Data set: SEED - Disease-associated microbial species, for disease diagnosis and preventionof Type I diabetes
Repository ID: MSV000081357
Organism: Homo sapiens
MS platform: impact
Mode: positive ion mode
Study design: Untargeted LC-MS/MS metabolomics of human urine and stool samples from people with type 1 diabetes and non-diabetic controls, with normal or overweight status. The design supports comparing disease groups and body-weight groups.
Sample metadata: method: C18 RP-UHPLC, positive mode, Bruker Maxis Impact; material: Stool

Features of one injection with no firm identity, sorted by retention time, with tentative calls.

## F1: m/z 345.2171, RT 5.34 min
285.1972 = 100 <C18H25N2O+>
345.2166 = 52 <C20H29N2O3+ (precursor)>
284.2013 = 47 <C19H26NO+>
146.0592 = 29 <C9H8NO+>
219.0755 = 21 <C11H11N2O3+>
206.0694 = 21
147.0561 = 19 <C8H7N2O+>
105.0331 = 16 <C7H5O+>
286.2003 = 15
163.0763 = 15 <C10H11O2+>
184.0750 = 14 <C12H10NO+>
161.0706 = 13 <C9H9N2O+>
180.1016 = 11 <C10H14NO2+>
216.0666 = 10 <C12H10NO3+>
What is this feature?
Ion C20H29N2O3+, likely [M+H]+ of C20H28N2O3; structure open.

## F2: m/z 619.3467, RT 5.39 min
315.1681 = 100
202.0837 = 54
180.1016 = 46 <C10H14NO2+>
327.1682 = 31
619.3473 = 28 <C33H48N4NaO6+ (precursor)>
316.1711 = 18
148.0729 = 14
367.1550 = 12
540.0065 = 9
349.1431 = 7
510.2294 = 7
328.1712 = 7
203.0870 = 6
456.2176 = 5 <C27H31NNaO4+>
Annotation?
Tentatively Stercobilinogen, CCC1C(=O)NC(Cc2[nH]c(Cc3[nH]c(CC4NC(=O)C(C)C4CC)c(C)c3CCC(=O)O)c(CCC(=O)O)c2C)C1C (C33H48N4O6, [M+Na]+).
Chance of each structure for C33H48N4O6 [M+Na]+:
- Stercobilinogen, CCC1C(=O)NC(Cc2[nH]c(Cc3[nH]c(CC4NC(=O)C(C)C4CC)c(C)c3CCC(=O)O)c(CCC(=O)O)c2C)C1C 69%
- not listed 31%

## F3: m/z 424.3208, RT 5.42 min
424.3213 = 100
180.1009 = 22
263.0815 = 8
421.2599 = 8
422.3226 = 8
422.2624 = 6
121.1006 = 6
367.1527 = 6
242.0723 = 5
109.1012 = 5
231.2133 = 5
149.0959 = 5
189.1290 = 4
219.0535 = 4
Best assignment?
No annotation.

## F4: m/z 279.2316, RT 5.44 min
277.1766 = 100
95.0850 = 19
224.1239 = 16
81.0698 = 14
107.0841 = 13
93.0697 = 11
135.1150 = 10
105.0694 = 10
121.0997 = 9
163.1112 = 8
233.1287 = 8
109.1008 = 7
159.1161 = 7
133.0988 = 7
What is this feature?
The ion is C18H31O2+. A better scan would help confirm this. Much of the strong signal is not assigned to this ion.

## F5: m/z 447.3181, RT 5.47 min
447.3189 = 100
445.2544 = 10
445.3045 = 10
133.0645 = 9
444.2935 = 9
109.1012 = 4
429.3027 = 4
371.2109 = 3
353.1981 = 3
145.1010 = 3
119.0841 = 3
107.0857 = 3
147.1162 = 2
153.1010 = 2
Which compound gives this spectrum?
Mass differences fit H2O to 429.3027. Small ions: 107.0857 C8H11+.

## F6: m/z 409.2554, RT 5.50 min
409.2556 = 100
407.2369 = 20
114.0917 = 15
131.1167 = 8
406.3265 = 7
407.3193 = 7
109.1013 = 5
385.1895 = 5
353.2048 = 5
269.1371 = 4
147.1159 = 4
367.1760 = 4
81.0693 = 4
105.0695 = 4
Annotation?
Small ions: 109.1013 C8H13+.

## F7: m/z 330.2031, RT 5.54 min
330.2034 = 100 <C20H28NO3+ (precursor)>
149.0593 = 21 <C9H9O2+>
105.0335 = 6 <C7H5O+>
95.0834 = 4 <C7H11+>
263.0800 = 3
93.0699 = 3 <C7H9+>
133.1015 = 3 <C10H13+>
195.0980 = 2
227.0593 = 2
135.1190 = 2
247.0828 = 2
245.0679 = 2
81.0703 = 2 <C6H9+>
91.0522 = 2 <C7H7+>
Annotation?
Tentative composition C20H28NO3+. A better scan would help confirm this.

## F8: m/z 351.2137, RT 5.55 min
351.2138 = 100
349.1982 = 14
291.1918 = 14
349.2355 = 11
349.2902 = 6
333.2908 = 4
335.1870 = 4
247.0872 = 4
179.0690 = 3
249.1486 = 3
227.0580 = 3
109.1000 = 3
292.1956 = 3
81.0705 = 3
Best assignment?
Tentative composition C20H31O5+. A better scan would help confirm this.
